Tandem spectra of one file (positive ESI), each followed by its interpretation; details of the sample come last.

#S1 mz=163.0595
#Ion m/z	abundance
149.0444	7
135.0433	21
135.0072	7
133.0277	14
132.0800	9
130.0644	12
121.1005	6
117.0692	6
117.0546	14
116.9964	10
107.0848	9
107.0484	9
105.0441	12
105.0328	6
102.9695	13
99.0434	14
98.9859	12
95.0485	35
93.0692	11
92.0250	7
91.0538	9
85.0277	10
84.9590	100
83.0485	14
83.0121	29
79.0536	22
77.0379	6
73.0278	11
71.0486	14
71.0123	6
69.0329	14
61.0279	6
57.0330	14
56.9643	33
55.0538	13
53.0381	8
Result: Best ion formula, uncertain: C6H11O5+. RT = 2.5 min

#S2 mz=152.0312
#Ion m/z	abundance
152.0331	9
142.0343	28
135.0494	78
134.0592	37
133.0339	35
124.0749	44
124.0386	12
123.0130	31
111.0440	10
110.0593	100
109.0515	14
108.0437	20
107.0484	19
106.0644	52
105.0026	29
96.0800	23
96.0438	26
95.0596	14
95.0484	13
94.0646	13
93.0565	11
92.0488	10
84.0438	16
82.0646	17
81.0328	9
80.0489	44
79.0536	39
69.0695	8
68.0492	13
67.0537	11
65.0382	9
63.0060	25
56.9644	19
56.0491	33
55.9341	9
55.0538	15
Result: Ion formula C5H7NNaO3+; adduct and structure open. Another ion of the same compound would help confirm this. Much of the strong signal is not assigned to this ion. RT = 2.5 min

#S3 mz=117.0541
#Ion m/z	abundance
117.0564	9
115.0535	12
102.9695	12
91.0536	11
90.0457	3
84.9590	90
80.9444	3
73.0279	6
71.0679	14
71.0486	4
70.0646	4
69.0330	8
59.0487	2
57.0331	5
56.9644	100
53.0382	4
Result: Best ion formula, uncertain: C5H9O3+. This spectrum alone may not be enough to confirm it. Much of the strong signal is not assigned to this ion. RT = 2.5 min

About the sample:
Species: Homo sapiens
Mass spectrometer: Orbitrap Fusion Lumos
Material: plasma (NIST RM 8231 suite)
Extract: cold ethanol protein precipitation
Method: C18 HSS T3, positive mode
Group: suite 3 material C
Title: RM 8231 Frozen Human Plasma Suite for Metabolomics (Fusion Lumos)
